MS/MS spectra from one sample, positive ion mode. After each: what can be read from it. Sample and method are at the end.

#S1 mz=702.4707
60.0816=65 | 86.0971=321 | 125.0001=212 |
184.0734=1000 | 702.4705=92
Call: Ion formula probably C37H69NO9P+. Collision energy 27.5.

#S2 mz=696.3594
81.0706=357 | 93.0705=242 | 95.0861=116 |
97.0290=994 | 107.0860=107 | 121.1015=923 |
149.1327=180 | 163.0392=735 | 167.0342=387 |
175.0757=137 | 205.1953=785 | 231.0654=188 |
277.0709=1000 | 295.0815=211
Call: Ion formula probably C35H54NO13+. Estimated probability 0.61. Collision energy 27.5.

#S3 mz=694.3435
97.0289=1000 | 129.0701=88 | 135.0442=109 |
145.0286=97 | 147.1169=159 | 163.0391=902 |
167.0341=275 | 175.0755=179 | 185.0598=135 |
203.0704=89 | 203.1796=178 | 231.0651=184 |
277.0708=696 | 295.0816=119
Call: Ion formula probably C35H52NO13+. Estimated probability 0.63. Collision energy 27.5.

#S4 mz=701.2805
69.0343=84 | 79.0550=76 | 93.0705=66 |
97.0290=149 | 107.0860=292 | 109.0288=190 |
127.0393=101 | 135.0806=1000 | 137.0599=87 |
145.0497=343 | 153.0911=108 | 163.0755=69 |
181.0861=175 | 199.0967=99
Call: Ion formula probably C36H45O14+. Estimated probability 0.78. Collision energy 27.5.

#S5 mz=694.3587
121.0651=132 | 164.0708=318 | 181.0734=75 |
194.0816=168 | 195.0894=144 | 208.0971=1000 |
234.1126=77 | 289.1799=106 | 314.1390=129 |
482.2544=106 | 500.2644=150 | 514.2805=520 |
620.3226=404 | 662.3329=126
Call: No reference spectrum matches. Tentative formulas, best first: C39H52NO10+ 0.45. Precursor loses CH4O to 662.3329. By mass alone: 121.0651 C8H9O+. Collision energy 27.5.

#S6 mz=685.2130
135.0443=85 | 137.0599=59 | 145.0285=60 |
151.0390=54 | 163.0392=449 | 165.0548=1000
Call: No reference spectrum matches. Tentative formulas, best first: C34H37O15+ 0.88. Top candidate: [M+H]+ of C34H36O15. Collision energy 27.5.

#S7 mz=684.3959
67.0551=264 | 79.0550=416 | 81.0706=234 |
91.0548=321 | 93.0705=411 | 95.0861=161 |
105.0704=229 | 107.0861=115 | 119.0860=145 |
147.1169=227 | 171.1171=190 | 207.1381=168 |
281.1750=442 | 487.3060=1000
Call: C35H58NO12+; most likely C35H54O12 as [M+NH4]+. No structure assigned. Estimated probability 0.76. Collision energy 27.5.

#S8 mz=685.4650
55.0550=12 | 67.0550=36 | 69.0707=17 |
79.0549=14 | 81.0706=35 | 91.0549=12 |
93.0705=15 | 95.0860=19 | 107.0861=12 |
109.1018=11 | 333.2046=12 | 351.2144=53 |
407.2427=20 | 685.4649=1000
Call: Ion formula probably C39H66NaO8+. Collision energy 27.5.

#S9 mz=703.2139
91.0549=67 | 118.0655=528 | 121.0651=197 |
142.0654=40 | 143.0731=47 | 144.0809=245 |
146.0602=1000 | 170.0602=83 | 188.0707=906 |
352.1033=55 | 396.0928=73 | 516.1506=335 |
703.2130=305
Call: Ion formula probably C36H35N2O13+. Estimated probability 0.57. Collision energy 27.5.

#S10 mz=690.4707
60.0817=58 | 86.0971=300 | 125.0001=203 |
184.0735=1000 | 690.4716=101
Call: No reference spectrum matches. Tentative formulas, best first: C36H69NO9P+ 0.81. Top candidate: [M+H]+ of C36H68NO9P. By mass alone: 86.0971 C5H12N+. Collision energy 27.5.

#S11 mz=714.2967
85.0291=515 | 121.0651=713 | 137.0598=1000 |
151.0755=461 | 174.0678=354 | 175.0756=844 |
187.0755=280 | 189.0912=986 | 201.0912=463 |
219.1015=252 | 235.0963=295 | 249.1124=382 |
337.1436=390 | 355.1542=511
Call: [M+NH4]+ of C33H44O16; a weak lead is COc1ccc(C2OCC3C(c4ccc(OC5OC(CO)C(OC6OC(CO)C(O)C(O)C6O)C(O)C5O)c(OC)c4)OCC23)cc1OC or something close to it. Likely class: Lignan glycosides. Estimated probability 0.52. Collision energy 27.5.

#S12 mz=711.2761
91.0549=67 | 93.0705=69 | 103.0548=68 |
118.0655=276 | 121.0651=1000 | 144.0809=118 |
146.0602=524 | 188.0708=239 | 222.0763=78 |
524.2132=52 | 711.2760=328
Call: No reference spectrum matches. Tentative formulas, best first: C36H43N2O13+ 0.23. By mass alone: 144.0809 C10H10N+, 121.0651 C8H9O+, 118.0655 C8H8N+, 103.0548 C8H7+, 93.0705 C7H9+. Collision energy 27.5.

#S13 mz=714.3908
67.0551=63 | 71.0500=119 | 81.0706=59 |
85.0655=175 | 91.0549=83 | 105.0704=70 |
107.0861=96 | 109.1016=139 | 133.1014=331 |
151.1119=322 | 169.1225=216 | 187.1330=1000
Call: Ion formula probably C32H60NO16+. Estimated probability 0.59. Collision energy 27.5.

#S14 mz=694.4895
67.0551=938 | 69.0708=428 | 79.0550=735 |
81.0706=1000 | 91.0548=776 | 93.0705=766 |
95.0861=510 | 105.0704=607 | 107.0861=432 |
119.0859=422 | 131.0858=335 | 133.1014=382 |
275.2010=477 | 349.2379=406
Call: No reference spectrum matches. No confident formula. By mass alone: 105.0704 C8H9+, 95.0861 C7H11+, 93.0705 C7H9+, 91.0548 C7H7+, 81.0706 C6H9+. Commonly read as 91.0548 (benzyl or tropylium), though other structures fit. Collision energy 27.5.

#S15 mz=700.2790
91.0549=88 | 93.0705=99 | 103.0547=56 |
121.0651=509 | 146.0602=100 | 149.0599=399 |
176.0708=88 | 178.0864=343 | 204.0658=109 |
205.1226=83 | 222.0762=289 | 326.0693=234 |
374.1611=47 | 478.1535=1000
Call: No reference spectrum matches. Tentative formulas, best first: C30H47NNaO16+ 0.22. By mass alone: 121.0651 C8H9O+, 103.0547 C8H7+, 93.0705 C7H9+, 91.0549 C7H7+. Collision energy 27.5.

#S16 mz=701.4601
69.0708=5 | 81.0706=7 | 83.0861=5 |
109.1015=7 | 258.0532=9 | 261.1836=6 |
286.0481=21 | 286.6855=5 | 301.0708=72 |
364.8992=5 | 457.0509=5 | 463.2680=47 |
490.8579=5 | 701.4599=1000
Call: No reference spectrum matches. Tentative formulas, best first: C39H66NaO9+ 0.60. Top candidate: [M+Na]+ of C39H66O9. By mass alone: 109.1015 C8H13+, 83.0861 C6H11+, 81.0706 C6H9+. Collision energy 27.5.

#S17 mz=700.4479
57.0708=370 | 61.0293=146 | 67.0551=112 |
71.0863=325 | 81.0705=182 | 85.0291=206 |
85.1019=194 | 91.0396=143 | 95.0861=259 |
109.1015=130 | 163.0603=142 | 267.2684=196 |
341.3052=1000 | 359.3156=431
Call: Ion formula probably C33H66NO14+. Collision energy 27.5.

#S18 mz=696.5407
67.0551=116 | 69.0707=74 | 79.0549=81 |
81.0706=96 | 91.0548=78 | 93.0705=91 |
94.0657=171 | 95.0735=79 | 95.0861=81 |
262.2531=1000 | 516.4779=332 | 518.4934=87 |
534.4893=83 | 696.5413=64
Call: A weak lead: HexCer 34:3;O2, C40H73NO8, [M+H]+. Estimated probability 0.56. Collision energy 27.5.

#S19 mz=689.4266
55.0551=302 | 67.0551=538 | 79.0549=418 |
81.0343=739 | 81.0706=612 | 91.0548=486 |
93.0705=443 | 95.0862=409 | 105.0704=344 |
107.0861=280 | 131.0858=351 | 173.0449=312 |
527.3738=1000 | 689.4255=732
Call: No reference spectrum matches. No confident formula. Precursor loses C6H10O5 to 527.3738. By mass alone: 95.0862 C7H11+, 93.0705 C7H9+, 91.0548 C7H7+, 81.0706 C6H9+, 79.0549 C6H7+. Commonly read as 91.0548 (benzyl or tropylium), though other structures fit. Collision energy 27.5.

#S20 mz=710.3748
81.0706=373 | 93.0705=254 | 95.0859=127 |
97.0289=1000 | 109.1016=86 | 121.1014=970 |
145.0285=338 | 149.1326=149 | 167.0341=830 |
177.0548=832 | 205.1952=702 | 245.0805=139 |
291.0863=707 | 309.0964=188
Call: Ion formula probably C36H56NO13+. Estimated probability 0.61. Collision energy 27.5.

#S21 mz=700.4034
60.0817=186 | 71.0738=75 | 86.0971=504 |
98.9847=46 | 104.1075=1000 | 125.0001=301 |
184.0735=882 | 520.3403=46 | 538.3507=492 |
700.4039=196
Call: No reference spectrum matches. Tentative formulas, best first: C32H63NO13P+ 0.66; C37H59NNaO10+ 0.30. Top candidate: [M+H]+ of C32H62NO13P. Precursor loses C6H10O5 to 538.3507. By mass alone: 104.1075 C5H14NO+, 86.0971 C5H12N+. Commonly read as 104.1075 (choline), though other structures fit. Collision energy 27.5.

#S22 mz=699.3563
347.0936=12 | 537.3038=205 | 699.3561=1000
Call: Ion formula probably C33H56NaO14+. Estimated probability 0.81. Collision energy 27.5.

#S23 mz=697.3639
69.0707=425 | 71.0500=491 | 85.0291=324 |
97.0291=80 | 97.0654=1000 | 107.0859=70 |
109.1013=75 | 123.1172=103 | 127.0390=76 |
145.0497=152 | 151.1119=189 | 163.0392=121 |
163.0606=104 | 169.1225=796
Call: Ion formula probably C32H57O16+. Estimated probability 0.80. Collision energy 27.5.

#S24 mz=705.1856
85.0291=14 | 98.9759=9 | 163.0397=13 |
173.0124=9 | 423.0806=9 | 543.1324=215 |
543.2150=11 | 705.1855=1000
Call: Ion formula probably C27H38NaO20+. Estimated probability 0.79. Collision energy 27.5.

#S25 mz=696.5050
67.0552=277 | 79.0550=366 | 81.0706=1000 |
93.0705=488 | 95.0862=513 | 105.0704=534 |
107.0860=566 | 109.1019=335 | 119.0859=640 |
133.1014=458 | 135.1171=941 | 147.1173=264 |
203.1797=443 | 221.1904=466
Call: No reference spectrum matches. Tentative formulas, best first: C39H70NO9+ 0.82. Top candidate: [M+H]+ of C39H69NO9. By mass alone: 135.1171 C10H15+, 119.0859 C9H11+, 107.0860 C8H11+, 105.0704 C8H9+, 81.0706 C6H9+. Collision energy 27.5.

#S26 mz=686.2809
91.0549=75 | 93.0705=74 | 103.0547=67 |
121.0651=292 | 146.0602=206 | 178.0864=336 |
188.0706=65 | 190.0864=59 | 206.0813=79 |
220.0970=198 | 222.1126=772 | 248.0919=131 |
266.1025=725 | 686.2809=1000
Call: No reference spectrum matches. Tentative formulas, best first: C35H44NO13+ 0.54. By mass alone: 121.0651 C8H9O+, 103.0547 C8H7+, 93.0705 C7H9+, 91.0549 C7H7+. Collision energy 27.5.

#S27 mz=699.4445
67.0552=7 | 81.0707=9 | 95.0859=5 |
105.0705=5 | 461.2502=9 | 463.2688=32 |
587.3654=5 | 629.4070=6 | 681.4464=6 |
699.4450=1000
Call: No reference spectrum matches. Tentative formulas, best first: C43H57F2N4O2+ 0.21. By mass alone: 105.0705 C8H9+, 95.0859 C7H11+. Collision energy 27.5.

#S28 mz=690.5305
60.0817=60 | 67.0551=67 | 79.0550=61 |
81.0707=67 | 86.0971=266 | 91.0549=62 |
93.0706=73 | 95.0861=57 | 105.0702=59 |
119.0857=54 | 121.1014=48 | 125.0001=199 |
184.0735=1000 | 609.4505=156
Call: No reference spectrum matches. No confident formula. By mass alone: 105.0702 C8H9+, 95.0861 C7H11+, 93.0706 C7H9+, 91.0549 C7H7+, 86.0971 C5H12N+. Collision energy 27.5.

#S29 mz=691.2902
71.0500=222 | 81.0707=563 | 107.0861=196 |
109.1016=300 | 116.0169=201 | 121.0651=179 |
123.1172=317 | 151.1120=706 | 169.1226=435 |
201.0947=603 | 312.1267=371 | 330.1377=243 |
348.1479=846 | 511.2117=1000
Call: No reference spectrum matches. No confident formula. By mass alone: 169.1226 C10H17O2+, 151.1120 C10H15O+, 123.1172 C9H15+, 109.1016 C8H13+, 107.0861 C8H11+. Collision energy 27.5.

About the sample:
Organism listed for the study: Osmanthus fragrans
MS platform: Q Exactive
Title: Reference metabolome of Osmanthus fragrans, several tissues, redundant spectra removed
